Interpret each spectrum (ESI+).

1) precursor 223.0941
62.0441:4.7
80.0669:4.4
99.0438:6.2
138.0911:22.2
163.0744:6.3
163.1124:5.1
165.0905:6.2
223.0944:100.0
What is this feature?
Best ion formula, uncertain: C10H16NaO4+. A better scan would help confirm this. RT = 112 s

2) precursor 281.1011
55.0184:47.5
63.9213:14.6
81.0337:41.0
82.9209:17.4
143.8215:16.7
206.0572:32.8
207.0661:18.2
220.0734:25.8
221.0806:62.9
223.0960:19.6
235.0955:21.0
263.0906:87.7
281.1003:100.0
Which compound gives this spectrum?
Best ion formula, uncertain: C14H17O6+. A better scan would help confirm this. RT = 114 s.
Peak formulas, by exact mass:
  55.0184 C3H3O+
  81.0337 C5H5O+
  206.0572 C11H10O4+•
  220.0734 C12H12O4+•
  221.0806 C12H13O4+ loss of C2H4O2
  223.0960 C12H15O4+ loss of C2H2O2
  235.0955 C13H15O4+ loss of CH2O2
  263.0906 C14H15O5+ loss of H2O
  281.1003 precursor

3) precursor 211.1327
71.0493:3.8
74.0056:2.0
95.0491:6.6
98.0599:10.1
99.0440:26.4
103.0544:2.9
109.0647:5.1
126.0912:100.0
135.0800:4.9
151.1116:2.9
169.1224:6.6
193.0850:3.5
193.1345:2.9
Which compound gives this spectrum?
C12H19O3+; most likely C12H18O3 as [M+H]+. No structure assigned. Much of the strong signal is not assigned to this ion. RT = 115 s

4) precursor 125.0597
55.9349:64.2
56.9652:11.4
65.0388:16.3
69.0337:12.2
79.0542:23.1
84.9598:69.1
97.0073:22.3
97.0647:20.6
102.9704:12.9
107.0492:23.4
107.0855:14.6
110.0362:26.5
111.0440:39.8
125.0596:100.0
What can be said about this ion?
Composition C7H9O2+; not identified further. RT = 116 s

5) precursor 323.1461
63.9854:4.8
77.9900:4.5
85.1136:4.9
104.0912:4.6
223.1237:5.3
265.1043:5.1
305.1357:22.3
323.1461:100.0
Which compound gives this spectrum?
Best ion formula, uncertain: C15H24NaO6+. RT = 117 s.
Peak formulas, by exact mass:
  265.1043 C12H18NaO5+ loss of C3H6O
  305.1357 C15H22NaO5+ loss of H2O
  323.1461 precursor

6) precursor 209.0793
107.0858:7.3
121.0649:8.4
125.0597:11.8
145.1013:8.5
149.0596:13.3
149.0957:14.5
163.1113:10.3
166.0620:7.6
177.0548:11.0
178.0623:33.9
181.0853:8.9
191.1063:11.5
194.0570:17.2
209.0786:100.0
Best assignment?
Precursor loses CO to 181.0853. Small ions: 149.0957 C10H13O+, 125.0597 C7H9O2+, 121.0649 C8H9O+, 107.0858 C8H11+. RT = 123 s

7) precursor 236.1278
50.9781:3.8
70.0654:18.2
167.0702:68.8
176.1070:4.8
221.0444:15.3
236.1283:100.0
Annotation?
C13H18NO3+; most likely C13H17NO3 as [M+H]+. No structure assigned. RT = 123 s.
Peak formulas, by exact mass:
  70.0654 C4H8N+ loss of C9H10O3
  167.0702 C9H11O3+ loss of C4H7N
  176.1070 C11H14NO+ loss of C2H4O2
  236.1283 precursor
Chance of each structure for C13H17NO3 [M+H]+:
  CCCc1oc(C(=O)O)cc1CN1C=CCC1 (in silico): 0.10
  2-[(6-methoxy-1,3-benzodioxol-4-yl)methyl]pyrrolidine, COc1cc(CC2CCCN2)c2c(c1)OCO2: 0.07
  CCCc1oc(C(=O)O)cc1CN1CC=CC1 (in silico): 0.05
  not listed: 0.78

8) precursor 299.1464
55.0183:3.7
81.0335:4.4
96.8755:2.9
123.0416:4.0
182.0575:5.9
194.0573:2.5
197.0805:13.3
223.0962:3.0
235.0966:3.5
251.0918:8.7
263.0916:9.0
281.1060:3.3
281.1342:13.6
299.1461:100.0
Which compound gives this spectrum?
Best ion formula, uncertain: C13H24NaO6+. RT = 125 s

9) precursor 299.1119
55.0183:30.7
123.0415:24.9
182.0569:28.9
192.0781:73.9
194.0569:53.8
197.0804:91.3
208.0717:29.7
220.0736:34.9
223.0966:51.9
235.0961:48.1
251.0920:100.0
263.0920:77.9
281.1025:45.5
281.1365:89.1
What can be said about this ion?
Composition C14H19O7+; not identified further. A better scan would help confirm this. RT = 125 s.
Peak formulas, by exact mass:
  55.0183 C3H3O+
  182.0569 C9H10O4+•
  192.0781 C11H12O3+•
  194.0569 C10H10O4+•
  197.0804 C10H13O4+ loss of C4H6O3
  220.0736 C12H12O4+•
  223.0966 C12H15O4+ loss of C2H4O3
  235.0961 C13H15O4+ loss of CH2O2 + H2O
  251.0920 C13H15O5+ loss of CH4O2
  263.0920 C14H15O5+ loss of 2 H2O
  281.1025 C14H17O6+ loss of H2O

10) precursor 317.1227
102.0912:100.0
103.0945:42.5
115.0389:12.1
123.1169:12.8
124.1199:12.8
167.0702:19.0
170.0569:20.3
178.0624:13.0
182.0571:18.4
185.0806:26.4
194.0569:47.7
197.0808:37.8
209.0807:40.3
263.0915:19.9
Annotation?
C14H21O8+; most likely C14H20O8 as [M+H]+. No structure assigned. RT = 126 s.
Peak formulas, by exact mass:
  115.0389 C5H7O3+
  123.1169 C9H15+ loss of C5H6O8
  167.0702 C9H11O3+ loss of C5H10O5
  170.0569 C8H10O4+•
  178.0624 C10H10O3+•
  182.0571 C9H10O4+•
  185.0806 C9H13O4+ loss of C5H8O4
  194.0569 C10H10O4+•
  197.0808 C10H13O4+ loss of C4H8O4
  209.0807 C11H13O4+ loss of C3H8O4
  263.0915 C14H15O5+ loss of 3 H2O

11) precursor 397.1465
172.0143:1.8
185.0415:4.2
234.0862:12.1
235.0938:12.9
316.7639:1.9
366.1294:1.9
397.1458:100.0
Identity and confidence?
Tentatively Dihydrosyringin, COc1cc(CCCO)cc(OC)c1OC1OC(CO)C(O)C(O)C1O or a related isomer (C17H26O9, [M+Na]+). Class: Organooxygen compounds. RT = 126 s.
Peak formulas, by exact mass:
  185.0415 C6H10NaO5+
  234.0862 C11H15NaO4+•
  235.0938 C11H16NaO4+ loss of C6H10O5
  366.1294 C16H23NaO8+•
  397.1458 precursor
Chance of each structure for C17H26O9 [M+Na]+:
  Dihydrosyringin, COc1cc(CCCO)cc(OC)c1OC1OC(CO)C(O)C(O)C1O: 0.53
  not listed: 0.47

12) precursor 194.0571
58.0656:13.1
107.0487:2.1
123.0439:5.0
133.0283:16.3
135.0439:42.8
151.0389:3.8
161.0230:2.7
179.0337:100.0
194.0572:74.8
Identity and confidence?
Probably not a sample metabolite as such: calcium adduct ion, CaC4H14N2O4+. RT = 129 s

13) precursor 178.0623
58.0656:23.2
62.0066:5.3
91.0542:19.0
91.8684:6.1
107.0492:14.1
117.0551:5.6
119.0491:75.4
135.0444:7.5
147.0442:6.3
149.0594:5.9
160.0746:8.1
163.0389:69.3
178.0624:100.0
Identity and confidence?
Probably not a sample metabolite as such: calcium adduct ion, CaC4H14N2O3+. RT = 129 s

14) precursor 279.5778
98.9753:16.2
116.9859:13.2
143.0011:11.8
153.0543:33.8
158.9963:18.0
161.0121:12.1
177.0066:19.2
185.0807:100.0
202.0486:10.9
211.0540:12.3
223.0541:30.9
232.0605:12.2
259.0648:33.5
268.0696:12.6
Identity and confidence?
Unassigned. RT = 130 s

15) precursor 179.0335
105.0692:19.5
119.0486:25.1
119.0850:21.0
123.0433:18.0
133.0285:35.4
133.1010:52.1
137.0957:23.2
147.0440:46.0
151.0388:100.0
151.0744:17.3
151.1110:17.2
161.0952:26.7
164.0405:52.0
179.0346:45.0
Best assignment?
C9H7O4+; most likely C9H6O4 as [M+H]+. No structure assigned. RT = 131 s

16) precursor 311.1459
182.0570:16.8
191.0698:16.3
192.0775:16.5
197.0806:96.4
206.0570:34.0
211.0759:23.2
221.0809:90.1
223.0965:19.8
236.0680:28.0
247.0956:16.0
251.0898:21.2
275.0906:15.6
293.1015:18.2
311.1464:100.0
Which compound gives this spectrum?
Best ion formula, uncertain: C14H24NaO6+. A better scan would help confirm this. RT = 133 s

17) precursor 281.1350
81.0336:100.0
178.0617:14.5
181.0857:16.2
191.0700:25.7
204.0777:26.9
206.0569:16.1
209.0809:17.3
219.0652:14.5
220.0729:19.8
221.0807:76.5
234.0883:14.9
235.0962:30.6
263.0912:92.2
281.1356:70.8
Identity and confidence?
Small ions: 81.0336 C5H5O+. RT = 133 s

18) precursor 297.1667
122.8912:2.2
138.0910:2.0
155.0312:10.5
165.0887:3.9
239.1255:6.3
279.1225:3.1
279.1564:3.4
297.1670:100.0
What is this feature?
Best ion formula, uncertain: C14H26NaO5+. RT = 135 s.
Peak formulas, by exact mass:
  155.0312 C5H8NaO4+ loss of C9H18O
  165.0887 C8H14NaO2+ loss of C6H12O3
  239.1255 C11H20NaO4+ loss of C3H6O
  279.1564 C14H24NaO4+ loss of H2O
  297.1670 precursor

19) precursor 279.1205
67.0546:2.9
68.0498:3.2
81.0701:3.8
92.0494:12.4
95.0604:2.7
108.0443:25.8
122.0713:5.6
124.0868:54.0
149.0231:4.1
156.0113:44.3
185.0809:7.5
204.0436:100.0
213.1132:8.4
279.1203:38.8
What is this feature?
Small ions: 124.0868 C6H10N3+, 122.0713 C6H8N3+, 108.0443 C6H6NO+, 92.0494 C6H6N+. RT = 136 s

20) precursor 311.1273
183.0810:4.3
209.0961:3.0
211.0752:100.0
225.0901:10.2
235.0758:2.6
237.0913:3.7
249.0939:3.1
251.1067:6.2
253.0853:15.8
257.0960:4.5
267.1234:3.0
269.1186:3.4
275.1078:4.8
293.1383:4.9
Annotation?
C19H19O4+; most likely C19H18O4 as [M+H]+. No structure assigned. RT = 138 s.
Peak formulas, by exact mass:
  183.0810 C13H11O+ loss of C6H8O3
  211.0752 C14H11O2+ loss of C5H8O2
  225.0901 C15H13O2+ loss of C4H6O2
  251.1067 C17H15O2+ loss of C2H4O2
  253.0853 C16H13O3+ loss of C3H6O
  257.0960 C19H13O+ loss of 3 H2O
Chance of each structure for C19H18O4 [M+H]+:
  O=C1CCc2ccc(O)c(c2)-c2cc(ccc2O)CCC(=O)C1 (in silico): 0.11
  O=C1C=CC(O)Cc2ccc(O)c(c2)-c2cc(ccc2O)CC1: 0.06
  not listed: 0.83

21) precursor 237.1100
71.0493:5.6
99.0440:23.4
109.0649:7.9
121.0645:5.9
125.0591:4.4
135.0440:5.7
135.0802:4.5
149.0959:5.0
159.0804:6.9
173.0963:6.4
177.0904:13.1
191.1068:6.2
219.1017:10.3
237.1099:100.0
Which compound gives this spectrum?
Best ion formula, uncertain: C11H18NaO4+. This ion alone may not settle the call. RT = 139 s.
Peak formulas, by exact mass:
  71.0493 C4H7O+ loss of C7H11NaO3
  99.0440 C5H7O2+ loss of C6H11NaO2
  109.0649 C7H9O+ loss of C4H9NaO3
  121.0645 C8H9O+ loss of C3H9NaO3
  125.0591 C7H9O2+ loss of C4H9NaO2
  135.0440 C8H7O2+ loss of C3H11NaO2
  135.0802 C9H11O+ loss of C2H7NaO3
  149.0959 C10H13O+ loss of CH5NaO3
  159.0804 C11H11O+ loss of H7NaO3
  177.0904 C11H13O2+ loss of H5NaO2
  237.1099 precursor

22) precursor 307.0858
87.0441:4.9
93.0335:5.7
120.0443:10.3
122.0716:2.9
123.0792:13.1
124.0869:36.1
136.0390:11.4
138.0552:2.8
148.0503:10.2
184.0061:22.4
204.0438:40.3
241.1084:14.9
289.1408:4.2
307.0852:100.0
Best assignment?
[M+H]+ of C13H14N4O3S, probably Cc1cc(C)nc(NS(=O)(=O)c2ccc(NC=O)cc2)n1. Class: Benzene and substituted derivatives. RT = 143 s.
Peak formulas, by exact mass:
  87.0441 C4H7O2+
  93.0335 C6H5O+
  120.0443 C7H6NO+ (piece *c1ccc(NC=O)cc1)
  122.0716 C6H8N3+ (piece *Nc1nc(C)cc(C)n1)
  123.0792 C6H9N3+•
  124.0869 C6H10N3+ (piece *Nc1nc(C)cc(C)n1)
  136.0390 C7H6NO2+ loss of C6H9N3OS
  138.0552 C7H8NO2+ loss of C6H7N3OS
  148.0503 C7H6N3O+ loss of C6H9NO2S
  184.0061 C7H6NO3S+ (piece *S(=O)(=O)c1ccc(NC=O)cc1)
  204.0438 C6H10N3O3S+ loss of C7H5N
  241.1084 C13H13N4O+ loss of H2O2S
  307.0852 precursor
Chance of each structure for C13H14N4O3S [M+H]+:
  Cc1cc(C)nc(NS(=O)(=O)c2ccc(NC=O)cc2)n1: 0.72
  not listed: 0.28

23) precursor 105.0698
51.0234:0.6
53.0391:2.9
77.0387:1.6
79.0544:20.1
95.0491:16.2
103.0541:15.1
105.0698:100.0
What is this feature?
Composition C8H9+; not identified further. RT = 143 s

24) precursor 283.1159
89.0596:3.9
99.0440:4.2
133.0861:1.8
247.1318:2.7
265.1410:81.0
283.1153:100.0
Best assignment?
Best ion formula, uncertain: C12H20NaO6+. A better scan would help confirm this. RT = 144 s

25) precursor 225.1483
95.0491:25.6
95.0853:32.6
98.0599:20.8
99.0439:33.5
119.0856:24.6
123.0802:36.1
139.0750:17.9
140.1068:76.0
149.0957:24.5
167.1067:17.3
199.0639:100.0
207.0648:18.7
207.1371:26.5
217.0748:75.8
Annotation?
C13H21O3+; most likely C13H20O3 as [M+H]+. No structure assigned. RT = 145 s.
Peak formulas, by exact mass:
  95.0491 C6H7O+ loss of C7H14O2
  95.0853 C7H11+ loss of C6H10O3
  99.0439 C5H7O2+ loss of C8H14O
  119.0856 C9H11+ loss of C4H10O3
  123.0802 C8H11O+ loss of C5H10O2
  139.0750 C8H11O2+ loss of C5H10O
  149.0957 C10H13O+ loss of C3H8O2
  167.1067 C10H15O2+ loss of C3H6O
  207.1371 C13H19O2+ loss of H2O

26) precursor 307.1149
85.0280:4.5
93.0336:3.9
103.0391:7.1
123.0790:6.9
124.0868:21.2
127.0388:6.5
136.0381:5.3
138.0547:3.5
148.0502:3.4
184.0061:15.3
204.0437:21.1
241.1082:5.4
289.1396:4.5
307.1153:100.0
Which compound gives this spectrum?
Best ion formula, uncertain: C14H20NaO6+. A better scan would help confirm this. RT = 146 s

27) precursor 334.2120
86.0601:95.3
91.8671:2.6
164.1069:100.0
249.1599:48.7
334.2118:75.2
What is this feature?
C18H28N3O3+; most likely C18H27N3O3 as [M+H]+. No structure assigned. RT = 148 s.
Peak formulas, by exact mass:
  86.0601 C4H8NO+
  164.1069 C10H14NO+ loss of C8H14N2O2
  249.1599 C14H21N2O2+ loss of C4H7NO
  334.2118 precursor

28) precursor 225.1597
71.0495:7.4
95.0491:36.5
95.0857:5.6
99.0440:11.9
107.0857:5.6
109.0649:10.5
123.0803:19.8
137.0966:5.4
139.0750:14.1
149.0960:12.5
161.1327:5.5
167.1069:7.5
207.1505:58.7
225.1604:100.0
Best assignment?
C12H21N2O2+; most likely C12H20N2O2 as [M+H]+. No structure assigned. RT = 148 s.
Peak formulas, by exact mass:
  71.0495 C4H7O+ loss of C8H14N2O
  95.0491 C6H7O+ loss of C6H14N2O
  95.0857 C7H11+ loss of C5H10N2O2
  99.0440 C5H7O2+ loss of C7H14N2
  107.0857 C8H11+ loss of C4H10N2O2
  109.0649 C7H9O+ loss of C5H12N2O
  123.0803 C8H11O+ loss of C4H10N2O
  137.0966 C9H13O+ loss of C3H8N2O
  139.0750 C8H11O2+ loss of C4H10N2
  149.0960 C10H13O+ loss of C2H8N2O
  167.1069 C10H15O2+ loss of C2H6N2
  225.1604 precursor

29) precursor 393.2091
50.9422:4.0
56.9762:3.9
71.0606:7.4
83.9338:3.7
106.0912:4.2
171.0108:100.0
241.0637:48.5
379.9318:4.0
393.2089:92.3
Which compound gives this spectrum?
Composition C16H34NaO9+; not identified further. This ion alone may not settle the call. RT = 150 s

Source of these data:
Source given for the study: environmental samples
Acquired on: Q Exactive
Method: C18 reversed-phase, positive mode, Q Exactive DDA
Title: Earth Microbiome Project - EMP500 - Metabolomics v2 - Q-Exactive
